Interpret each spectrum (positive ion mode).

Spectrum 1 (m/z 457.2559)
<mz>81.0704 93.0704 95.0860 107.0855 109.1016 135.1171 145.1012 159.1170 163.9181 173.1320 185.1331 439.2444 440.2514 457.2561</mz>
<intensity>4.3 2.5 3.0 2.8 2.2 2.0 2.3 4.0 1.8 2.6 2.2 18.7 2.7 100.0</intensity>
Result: C25H38NaO6+; most likely C25H38O6 as [M+Na]+. No structure assigned. Estimated probability 0.90. It comes off at 4.2 min.
Peaks: 457.2561 C25H38NaO6+ precursor | 185.1331 C14H17+ | 173.1320 C13H17+ | 159.1170 C12H15+ | 145.1012 C11H13+ | 135.1171 C10H15+ | 109.1016 C8H13+ | 107.0855 C8H11+ | 95.0860 C7H11+ | 93.0704 C7H9+ | 81.0704 C6H9+

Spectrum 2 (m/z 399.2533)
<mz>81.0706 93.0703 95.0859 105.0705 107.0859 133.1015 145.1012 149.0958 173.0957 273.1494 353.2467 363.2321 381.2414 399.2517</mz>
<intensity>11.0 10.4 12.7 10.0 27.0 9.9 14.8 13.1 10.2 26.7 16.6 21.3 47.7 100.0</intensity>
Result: The ion is C25H35O4+. Estimated probability 1.00. It comes off at 4.2 min.
Peaks: 399.2517 C25H35O4+ precursor | 363.2321 C25H31O2+ loss of 2 H2O | 273.1494 C17H21O3+ loss of C8H14O | 173.0957 C12H13O+ | 149.0958 C10H13O+ | 145.1012 C11H13+ | 133.1015 C10H13+ | 107.0859 C8H11+ | 105.0705 C8H9+ | 95.0859 C7H11+ | 93.0703 C7H9+ | 81.0706 C6H9+

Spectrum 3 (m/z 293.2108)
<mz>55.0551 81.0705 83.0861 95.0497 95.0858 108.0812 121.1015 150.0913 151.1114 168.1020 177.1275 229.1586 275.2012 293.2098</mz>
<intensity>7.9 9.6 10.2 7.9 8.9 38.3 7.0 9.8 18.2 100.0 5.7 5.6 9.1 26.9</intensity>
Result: The ion is C18H29O3+. Some main peaks are unassigned, so the spectrum may be mixed. It comes off at 4.2 min.

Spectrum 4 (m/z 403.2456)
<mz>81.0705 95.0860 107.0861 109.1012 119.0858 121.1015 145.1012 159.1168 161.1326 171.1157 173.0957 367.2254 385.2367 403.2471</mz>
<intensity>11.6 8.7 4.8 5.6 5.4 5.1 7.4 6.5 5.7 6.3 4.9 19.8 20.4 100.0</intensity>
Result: C22H36NaO5+; most likely C22H36O5 as [M+Na]+. No structure assigned. Likely class: Steroids and steroid derivatives. Estimated probability 0.90. It comes off at 4.2 min.
Peaks: 403.2471 C22H36NaO5+ precursor | 385.2367 C22H34NaO4+ loss of H2O | 173.0957 C12H13O+ | 161.1326 C12H17+ | 159.1168 C12H15+ | 145.1012 C11H13+ | 121.1015 C9H13+ | 119.0858 C9H11+ | 109.1012 C8H13+ | 107.0861 C8H11+ | 95.0860 C7H11+ | 81.0705 C6H9+
Ranked candidates for C22H36O5 [M+Na]+: 0.44 Limaprost, CCCCC(C)CC(O)C=CC1C(O)CC(=O)C1CCCCC=CC(=O)O | 0.13 Dinoravicholic acid, CC(C(=O)O)C1C(O)CC2C3C(O)CC4CC(O)CCC4(C)C3CCC21C | 0.09 16,16-dimethyl Prostaglandin E2, CCCCC(C)(C)C(O)C=CC1C(O)CC(=O)C1CC=CCCCC(=O)O | 0.03 Bisnorcholic acid, CC(C(=O)O)C1CCC2C3C(O)CC4CC(O)CCC4(C)C3CC(O)C12C | 0.03 CC(O)CCCCC(O)C=CC1C(O)CC2CC(=CCCCC(=O)O)CC21 | 0.28 not listed

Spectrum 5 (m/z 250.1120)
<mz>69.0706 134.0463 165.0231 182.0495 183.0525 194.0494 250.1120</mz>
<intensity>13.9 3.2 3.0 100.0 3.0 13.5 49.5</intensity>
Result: [M+H]+ of C11H15N5S; best candidate, uncertain: N-(3-methylbut-2-enyl)-2-methylsulfanyl-7H-purin-6-amine, CSc1nc(NCC=C(C)C)c2[nH]cnc2n1. Estimated probability 0.62. It comes off at 4.2 min.
Peaks: 250.1120 C11H16N5S+ precursor | 194.0494 C7H8N5S+ loss of C4H8 | 182.0495 C6H8N5S+ loss of C5H8 | 69.0706 C5H9+ loss of C6H7N5S
Ranked candidates for C11H15N5S [M+H]+: 0.62 N-(3-methylbut-2-enyl)-2-methylsulfanyl-7H-purin-6-amine, CSc1nc(NCC=C(C)C)c2[nH]cnc2n1 | 0.38 not listed

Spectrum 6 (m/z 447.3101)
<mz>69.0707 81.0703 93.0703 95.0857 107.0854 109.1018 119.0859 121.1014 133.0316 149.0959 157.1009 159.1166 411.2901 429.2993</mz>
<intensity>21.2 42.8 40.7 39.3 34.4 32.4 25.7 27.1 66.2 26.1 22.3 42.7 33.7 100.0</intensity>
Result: The ion is C27H43O5+. Estimated probability 0.98. It comes off at 4.2 min.
Peaks: 411.2901 C27H39O3+ loss of 2 H2O | 159.1166 C12H15+ | 157.1009 C12H13+ | 149.0959 C10H13O+ | 121.1014 C9H13+ | 119.0859 C9H11+ | 109.1018 C8H13+ | 107.0854 C8H11+ | 95.0857 C7H11+ | 93.0703 C7H9+ | 81.0703 C6H9+ | 69.0707 C5H9+

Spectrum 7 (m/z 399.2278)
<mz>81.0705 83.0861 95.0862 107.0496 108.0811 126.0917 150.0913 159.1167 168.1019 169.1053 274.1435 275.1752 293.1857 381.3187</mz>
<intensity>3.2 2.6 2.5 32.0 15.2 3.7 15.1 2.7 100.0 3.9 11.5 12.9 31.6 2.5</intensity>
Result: C23H31N2O4+; most likely C23H30N2O4 as [M+H]+. No structure assigned. Estimated probability 0.84. It comes off at 4.3 min.
Peaks: 293.1857 C16H25N2O3+ loss of C7H6O | 275.1752 C16H23N2O2+ loss of C7H8O2 | 274.1435 C16H20NO3+ loss of C7H11NO | 168.1019 C9H14NO2+ | 150.0913 C9H12NO+ | 108.0811 C7H10N+ | 107.0496 C7H7O+

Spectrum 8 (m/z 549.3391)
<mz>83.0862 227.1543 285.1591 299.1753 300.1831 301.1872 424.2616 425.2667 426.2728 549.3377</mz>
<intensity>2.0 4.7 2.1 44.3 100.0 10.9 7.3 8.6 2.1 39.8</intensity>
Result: No confident formula. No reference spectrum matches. It comes off at 4.3 min.

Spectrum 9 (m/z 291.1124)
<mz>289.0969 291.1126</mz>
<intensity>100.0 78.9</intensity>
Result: Ranked ion formulas (unconfirmed): C18H15N2O2+, score 0.69. The first would be C18H14N2O2 as [M+H]+. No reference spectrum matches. It comes off at 4.4 min.

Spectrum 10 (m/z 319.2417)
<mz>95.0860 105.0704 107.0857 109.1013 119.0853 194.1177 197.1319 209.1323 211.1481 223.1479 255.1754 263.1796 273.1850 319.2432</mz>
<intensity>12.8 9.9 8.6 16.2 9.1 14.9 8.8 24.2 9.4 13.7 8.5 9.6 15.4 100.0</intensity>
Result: Ion formula probably C24H31+. This scan alone may not settle the call. Estimated probability 0.75. It comes off at 4.4 min.
Peaks: 319.2432 C24H31+ precursor | 263.1796 C20H23+ loss of C4H8 | 223.1479 C17H19+ loss of C7H12 | 211.1481 C16H19+ loss of C8H12 | 209.1323 C16H17+ loss of C8H14 | 119.0853 C9H11+ | 109.1013 C8H13+ | 107.0857 C8H11+ | 105.0704 C8H9+ | 95.0860 C7H11+

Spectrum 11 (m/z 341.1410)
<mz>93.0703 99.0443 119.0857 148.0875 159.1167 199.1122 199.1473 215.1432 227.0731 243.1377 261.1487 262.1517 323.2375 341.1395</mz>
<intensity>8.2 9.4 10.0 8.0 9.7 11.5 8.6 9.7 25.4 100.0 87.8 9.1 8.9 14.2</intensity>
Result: Ion formula probably C17H25O5S+. Another ion of the same compound would help confirm this. Estimated probability 0.65. It comes off at 4.4 min.
Peaks: 341.1395 C17H25O5S+ precursor | 261.1487 C16H21O3+ loss of CH4O2S | 243.1377 C16H19O2+ loss of CH6O3S | 215.1432 C15H19O+ loss of C2H6O4S | 199.1122 C14H15O+ loss of C3H10O4S | 159.1167 C12H15+ loss of C5H10O5S | 119.0857 C9H11+ | 99.0443 C5H7O2+ | 93.0703 C7H9+

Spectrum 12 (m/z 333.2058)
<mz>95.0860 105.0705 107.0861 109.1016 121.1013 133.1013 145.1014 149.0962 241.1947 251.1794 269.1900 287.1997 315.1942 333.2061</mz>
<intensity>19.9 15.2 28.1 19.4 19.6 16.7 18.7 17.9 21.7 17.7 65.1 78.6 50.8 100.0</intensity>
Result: C20H29O4+; most likely C20H28O4 as [M+H]+. No structure assigned. Estimated probability 0.92. It comes off at 4.4 min.
Peaks: 333.2061 C20H29O4+ precursor | 269.1900 C19H25O+ loss of CH2O2 + H2O | 251.1794 C19H23+ loss of CH6O4 | 241.1947 C18H25+ loss of C2H4O4 | 149.0962 C10H13O+ loss of C10H16O3 | 145.1014 C11H13+ loss of C9H16O4 | 133.1013 C10H13+ | 121.1013 C9H13+ | 109.1016 C8H13+ | 107.0861 C8H11+ | 105.0705 C8H9+ | 95.0860 C7H11+

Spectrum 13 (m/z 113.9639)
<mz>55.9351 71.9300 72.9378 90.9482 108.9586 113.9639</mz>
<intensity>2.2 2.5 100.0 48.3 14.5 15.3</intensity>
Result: Likely iron adduct ion: FeC2H4NO+. Estimated probability 0.97. It comes off at 4.4 min.

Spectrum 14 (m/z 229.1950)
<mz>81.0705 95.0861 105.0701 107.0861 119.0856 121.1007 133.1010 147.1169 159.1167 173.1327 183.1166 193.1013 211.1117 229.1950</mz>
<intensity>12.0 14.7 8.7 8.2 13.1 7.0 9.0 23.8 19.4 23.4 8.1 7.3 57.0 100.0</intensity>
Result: The ion is C17H25+. Estimated probability 0.99. It comes off at 4.4 min.
Peaks: 229.1950 C17H25+ precursor | 173.1327 C13H17+ loss of C4H8 | 159.1167 C12H15+ loss of C5H10 | 147.1169 C11H15+ loss of C6H10 | 133.1010 C10H13+ loss of C7H12 | 121.1007 C9H13+ loss of C8H12 | 119.0856 C9H11+ loss of C8H14 | 107.0861 C8H11+ loss of C9H14 | 105.0701 C8H9+ loss of C9H16 | 95.0861 C7H11+ loss of C10H14 | 81.0705 C6H9+ loss of C11H16

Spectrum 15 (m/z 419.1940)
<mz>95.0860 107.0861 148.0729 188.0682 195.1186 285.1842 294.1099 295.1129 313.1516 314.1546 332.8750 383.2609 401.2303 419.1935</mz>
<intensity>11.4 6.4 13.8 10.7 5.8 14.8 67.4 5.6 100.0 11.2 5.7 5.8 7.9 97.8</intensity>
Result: Ion formula probably C23H28N2NaO4+. This scan alone may not settle the call. It comes off at 4.5 min.

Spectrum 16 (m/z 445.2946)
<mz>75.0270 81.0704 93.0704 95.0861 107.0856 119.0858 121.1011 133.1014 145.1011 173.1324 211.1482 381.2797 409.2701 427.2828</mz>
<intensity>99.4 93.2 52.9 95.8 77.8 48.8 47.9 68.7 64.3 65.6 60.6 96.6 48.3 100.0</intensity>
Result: Ion formula probably C27H41O5+. Estimated probability 0.67. It comes off at 4.5 min.
Peaks: 381.2797 C26H37O2+ loss of CH2O2 + H2O | 211.1482 C16H19+ | 173.1324 C13H17+ | 145.1011 C11H13+ | 133.1014 C10H13+ | 121.1011 C9H13+ | 119.0858 C9H11+ | 107.0856 C8H11+ | 95.0861 C7H11+ | 93.0704 C7H9+ | 81.0704 C6H9+

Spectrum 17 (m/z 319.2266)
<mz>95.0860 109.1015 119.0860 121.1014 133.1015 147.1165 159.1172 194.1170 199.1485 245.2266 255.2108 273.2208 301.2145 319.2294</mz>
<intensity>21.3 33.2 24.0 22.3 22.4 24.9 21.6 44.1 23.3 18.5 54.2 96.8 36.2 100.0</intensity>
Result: Neutral losses: CH2O2 to 273.2208, CH2O2 + H2O to 255.2108, C2H2O3 to 245.2266. By mass alone: 159.1172 C12H15+, 133.1015 C10H13+, 121.1014 C9H13+, 119.0860 C9H11+, 109.1015 C8H13+, 95.0860 C7H11+. No confident formula. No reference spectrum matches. It comes off at 4.5 min.

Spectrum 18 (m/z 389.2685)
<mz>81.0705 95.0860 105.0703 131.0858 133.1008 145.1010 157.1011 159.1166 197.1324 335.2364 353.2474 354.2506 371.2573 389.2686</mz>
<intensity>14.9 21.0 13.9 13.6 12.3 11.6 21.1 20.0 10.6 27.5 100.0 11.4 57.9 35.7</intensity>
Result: [M+H-2H2O]+ of C24H40O6; probably CC(CCC(=O)O)C1CCC2C3C(O)C(O)C4CC(O)CCC4(C)C3CC(O)C12C or a near isomer. Likely class: Steroids and steroid derivatives. Estimated probability 0.83. It comes off at 4.5 min.
Peaks: 389.2686 C24H37O4+ precursor | 353.2474 C24H33O2+ loss of 2 H2O | 197.1324 C15H17+ loss of C9H20O4 | 159.1166 C12H15+ | 157.1011 C12H13+ | 145.1010 C11H13+ | 133.1008 C10H13+ | 131.0858 C10H11+ | 105.0703 C8H9+ | 95.0860 C7H11+ | 81.0705 C6H9+
Ranked candidates: 0.11 3beta,7alpha,12alpha-Trihydroxychol-5-en-24-oic Acid, CC(CCC(=O)O)C1CCC2C3C(O)C=C4CC(O)CCC4(C)C3CC(O)C12C as [M+H-H2O]+ | 0.05 CC(CCC(=O)O)C1CCC2C3C(O)C(O)C4CC(O)CCC4(C)C3CC(O)C12C as [M+H-2H2O]+ | 0.04 CC(CCC(=O)O)C1CCC2C3C(=O)C(O)C4CC(O)CCC4(C)C3CCC12C as [M+H-H2O]+ | 0.80 not listed

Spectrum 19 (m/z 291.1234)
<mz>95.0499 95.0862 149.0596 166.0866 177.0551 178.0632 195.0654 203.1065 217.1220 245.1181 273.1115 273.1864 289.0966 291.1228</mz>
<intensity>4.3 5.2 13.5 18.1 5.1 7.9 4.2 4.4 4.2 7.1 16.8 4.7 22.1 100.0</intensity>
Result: Likely metal adduct ion. Estimated probability 0.51. It comes off at 4.5 min.

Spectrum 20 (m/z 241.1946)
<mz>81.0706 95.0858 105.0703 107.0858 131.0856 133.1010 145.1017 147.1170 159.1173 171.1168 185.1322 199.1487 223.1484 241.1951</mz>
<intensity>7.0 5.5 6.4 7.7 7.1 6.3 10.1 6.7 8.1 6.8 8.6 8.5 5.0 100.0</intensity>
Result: C18H25+; most likely C18H28O2 as [M+H-2H2O]+. No structure assigned. Estimated probability 0.80. It comes off at 4.5 min.
Peaks: 241.1951 C18H25+ precursor | 199.1487 C15H19+ loss of C3H6 | 185.1322 C14H17+ loss of C4H8 | 171.1168 C13H15+ loss of C5H10 | 159.1173 C12H15+ loss of C6H10 | 147.1170 C11H15+ loss of C7H10 | 145.1017 C11H13+ loss of C7H12 | 133.1010 C10H13+ loss of C8H12 | 131.0856 C10H11+ loss of C8H14 | 107.0858 C8H11+ loss of C10H14 | 105.0703 C8H9+ loss of C10H16 | 95.0858 C7H11+ loss of C11H14 | 81.0706 C6H9+ loss of C12H16
Ranked candidates: 0.21 19 norandrosterone, CC12CCC3C4CCC(O)CC4CCC3C1CCC2=O as [M+H-2H2O]+ | 0.08 CC1=C2CCC3C4=C(CCC3C2CC1)CC(O)CC4 as [M+H-H2O]+ | 0.03 CC12CCC3C4=C(CCCC4)CCC3C1CCC2=O as [M+H-H2O]+ | 0.68 not listed

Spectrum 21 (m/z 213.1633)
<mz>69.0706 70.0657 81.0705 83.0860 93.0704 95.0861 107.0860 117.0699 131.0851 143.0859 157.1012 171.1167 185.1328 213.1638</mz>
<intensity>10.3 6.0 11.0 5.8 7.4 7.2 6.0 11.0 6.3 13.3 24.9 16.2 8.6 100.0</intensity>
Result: Neutral losses: C2H4 to 185.1328, C3H6 to 171.1167, C4H8 to 157.1012. By mass alone: 171.1167 C13H15+, 157.1012 C12H13+, 143.0859 C11H11+, 117.0699 C9H9+, 107.0860 C8H11+, 95.0861 C7H11+, 93.0704 C7H9+, 83.0860 C6H11+, 81.0705 C6H9+. No confident formula. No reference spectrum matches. It comes off at 4.5 min.

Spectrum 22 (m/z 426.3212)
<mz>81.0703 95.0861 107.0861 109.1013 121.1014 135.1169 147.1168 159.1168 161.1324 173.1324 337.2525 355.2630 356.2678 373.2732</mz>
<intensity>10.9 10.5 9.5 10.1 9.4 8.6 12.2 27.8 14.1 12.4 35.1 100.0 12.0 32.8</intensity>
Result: Likely Muricholic acid, CC(CCC(=O)O)C1CCC2C3C(O)C(O)C4CC(O)CCC4(C)C3CCC12C (C24H40O5, [M+NH4]+). Likely class: Steroids and steroid derivatives. Estimated probability 0.73. It comes off at 4.5 min.
Peaks: 355.2630 C24H35O2+ loss of H9NO3 | 337.2525 C24H33O+ loss of H11NO4 | 173.1324 C13H17+ | 161.1324 C12H17+ | 159.1168 C12H15+ | 147.1168 C11H15+ | 135.1169 C10H15+ | 121.1014 C9H13+ | 109.1013 C8H13+ | 107.0861 C8H11+ | 95.0861 C7H11+ | 81.0703 C6H9+
Ranked candidates for C24H40O5 [M+NH4]+: 0.73 Muricholic acid, CC(CCC(=O)O)C1CCC2C3C(O)C(O)C4CC(O)CCC4(C)C3CCC12C | 0.05 CC(CCC(=O)O)C1CCC2C3C(O)CC4CC(O)CCC4(C)C3C(O)CC12C | 0.22 not listed

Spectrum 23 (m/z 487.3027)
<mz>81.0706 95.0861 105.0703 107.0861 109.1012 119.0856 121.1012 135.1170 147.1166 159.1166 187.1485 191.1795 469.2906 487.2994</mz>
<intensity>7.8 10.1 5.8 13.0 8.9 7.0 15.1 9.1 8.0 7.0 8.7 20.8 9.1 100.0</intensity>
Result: By mass alone: 159.1166 C12H15+, 135.1170 C10H15+, 121.1012 C9H13+, 119.0856 C9H11+, 109.1012 C8H13+, 107.0861 C8H11+, 105.0703 C8H9+, 95.0861 C7H11+. Ranked ion formulas (unconfirmed): C27H44NaO6+, score 0.30; C24H43N2O8+, score 0.13. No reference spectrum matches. It comes off at 4.6 min.

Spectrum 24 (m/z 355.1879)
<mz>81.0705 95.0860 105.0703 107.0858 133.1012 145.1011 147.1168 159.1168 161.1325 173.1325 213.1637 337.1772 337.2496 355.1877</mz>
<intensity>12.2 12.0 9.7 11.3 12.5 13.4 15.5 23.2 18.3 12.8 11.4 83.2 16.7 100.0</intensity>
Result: C20H28NaO4+; most likely C20H28O4 as [M+Na]+. No structure assigned. Estimated probability 0.77. It comes off at 4.6 min.
Peaks: 355.1877 C20H28NaO4+ precursor | 337.1772 C20H26NaO3+ loss of H2O | 213.1637 C16H21+ loss of C4H7NaO4 | 173.1325 C13H17+ loss of C7H11NaO4 | 161.1325 C12H17+ loss of C8H11NaO4 | 159.1168 C12H15+ loss of C8H13NaO4 | 147.1168 C11H15+ | 145.1011 C11H13+ | 133.1012 C10H13+ | 107.0858 C8H11+ | 105.0703 C8H9+ | 95.0860 C7H11+ | 81.0705 C6H9+

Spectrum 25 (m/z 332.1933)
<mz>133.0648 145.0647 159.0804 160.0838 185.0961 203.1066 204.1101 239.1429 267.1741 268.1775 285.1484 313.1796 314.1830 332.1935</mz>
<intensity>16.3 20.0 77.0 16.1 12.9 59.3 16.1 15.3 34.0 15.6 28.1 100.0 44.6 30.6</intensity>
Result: [M+H]+ of C20H26O4; a weak lead is 15-Hydroxy-7-oxodehydroabietic acid, CC(C)(O)c1ccc2c(c1)C(=O)CC1C(C)(C(=O)O)CCCC21C or something close to it. The selected precursor is its M+1 isotope peak. Estimated probability 0.59. It comes off at 4.6 min.

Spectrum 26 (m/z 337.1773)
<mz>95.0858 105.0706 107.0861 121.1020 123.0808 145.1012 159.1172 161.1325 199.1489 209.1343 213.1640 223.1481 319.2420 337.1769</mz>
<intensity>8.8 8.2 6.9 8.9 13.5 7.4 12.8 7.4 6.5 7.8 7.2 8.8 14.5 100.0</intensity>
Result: Ion formula probably C20H26NaO3+. This scan alone may not settle the call. Estimated probability 0.82. It comes off at 4.6 min.
Peaks: 337.1769 C20H26NaO3+ precursor | 223.1481 C17H19+ loss of C3H7NaO3 | 213.1640 C16H21+ loss of C4H5NaO3 | 199.1489 C15H19+ loss of C5H7NaO3 | 161.1325 C12H17+ loss of C8H9NaO3 | 159.1172 C12H15+ loss of C8H11NaO3 | 145.1012 C11H13+ loss of C9H13NaO3 | 123.0808 C8H11O+ | 121.1020 C9H13+ | 107.0861 C8H11+ | 105.0706 C8H9+ | 95.0858 C7H11+
Ranked candidates for C20H26O3 [M+Na]+: 0.26 4-Oxoretinoic acid, CC(C=CC1=C(C)C(=O)CCC1(C)C)=CC=CC(C)=CC(=O)O | 0.74 not listed

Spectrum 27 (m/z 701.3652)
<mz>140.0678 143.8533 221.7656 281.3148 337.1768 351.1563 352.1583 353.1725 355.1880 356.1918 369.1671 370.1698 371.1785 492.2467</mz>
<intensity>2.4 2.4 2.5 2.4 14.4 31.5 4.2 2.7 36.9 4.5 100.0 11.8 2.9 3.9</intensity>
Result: Ion formula probably C40H54NaO9+. Estimated probability 0.60. It comes off at 4.6 min.
Peaks: 369.1671 C20H26NaO5+ | 355.1880 C20H28NaO4+ | 351.1563 C20H24NaO4+

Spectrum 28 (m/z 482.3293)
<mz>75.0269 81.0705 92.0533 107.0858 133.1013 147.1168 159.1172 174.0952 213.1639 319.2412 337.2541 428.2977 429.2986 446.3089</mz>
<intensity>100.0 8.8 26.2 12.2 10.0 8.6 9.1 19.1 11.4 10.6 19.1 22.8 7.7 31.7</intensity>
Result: [M+H]+ of C27H47NO4S; a weak lead is CSCCNC(=O)CCC(C)C1CCC2C3C(O)CC4CC(O)CCC4(C)C3CC(O)C12C or something close to it. Likely class: Steroids and steroid derivatives. Estimated probability 0.52. It comes off at 4.6 min.
Peaks: 446.3089 C27H44NO2S+ loss of 2 H2O | 428.2977 C27H42NOS+ loss of 3 H2O | 337.2541 C24H33O+ loss of C3H15NO3S | 213.1639 C16H21+ | 174.0952 C8H16NOS+ | 159.1172 C12H15+ | 147.1168 C11H15+ | 133.1013 C10H13+ | 107.0858 C8H11+ | 92.0533 C3H10NS+ | 81.0705 C6H9+ | 75.0269 C3H7S+
Ranked candidates for C27H47NO4S [M+H]+: 0.36 CSCCNC(=O)CCC(C)C1CCC2C3C(O)CC4CC(O)CCC4(C)C3CC(O)C12C | 0.14 CSCCNC(=O)CCC(C)C1CCC2C3C(O)C(O)C4CC(O)CCC4(C)C3CCC12C | 0.03 CSCCNC(=O)CCC(C)C1C(O)CC2C3C(O)CC4CC(O)CCC4(C)C3CCC21C (in silico) | 0.47 not listed

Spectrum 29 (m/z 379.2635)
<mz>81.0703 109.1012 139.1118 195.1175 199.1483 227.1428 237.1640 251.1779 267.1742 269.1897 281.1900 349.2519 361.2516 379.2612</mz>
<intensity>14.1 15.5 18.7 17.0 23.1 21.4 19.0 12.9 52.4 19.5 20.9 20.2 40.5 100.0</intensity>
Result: By mass alone: 139.1118 C9H15O+, 109.1012 C8H13+, 81.0703 C6H9+. No confident formula. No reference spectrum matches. It comes off at 4.6 min.

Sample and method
Organism or sample type: Rattus norvegicus
Acquired on: Q Exactive
Latitude and longitude as deposited: 42.06 N, 87.67 W
Extract: methanol-water methanol-water (1:1)
Method: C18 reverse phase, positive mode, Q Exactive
Treatment: control diet
Strain: Sprague Dawley
Time: time point 2
Material: feces
Project: ONR Primary - Stool and Plasma
Accession: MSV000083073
